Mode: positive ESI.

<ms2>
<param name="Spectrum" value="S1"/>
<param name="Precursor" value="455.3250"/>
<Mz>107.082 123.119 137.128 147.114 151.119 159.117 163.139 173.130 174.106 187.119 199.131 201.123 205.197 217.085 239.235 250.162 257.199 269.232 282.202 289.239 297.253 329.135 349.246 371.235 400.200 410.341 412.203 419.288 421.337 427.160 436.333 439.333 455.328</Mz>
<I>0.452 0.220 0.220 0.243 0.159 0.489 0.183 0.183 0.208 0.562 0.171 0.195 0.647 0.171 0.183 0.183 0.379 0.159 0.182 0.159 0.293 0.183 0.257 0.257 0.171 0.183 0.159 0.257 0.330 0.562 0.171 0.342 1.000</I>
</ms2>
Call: Losses from the precursor: H2S to 421.337. Small ions: 159.117 C12H15+. Formula: undetermined. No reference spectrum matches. Retention time: 7.4 min.

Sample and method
Organism: Lecanicillium psalliotae
MS platform: Xevo TQ MS
Study design: Pure cultures of the hyperparasitic fungus Lecanicillium psalliotae were grown on different solid substrates (oats, brown rice, white rice, coffee) to compare their metabolite profiles. Runs include blanks and a pooled QC.
Medium: brown rice
Strain: H35
Data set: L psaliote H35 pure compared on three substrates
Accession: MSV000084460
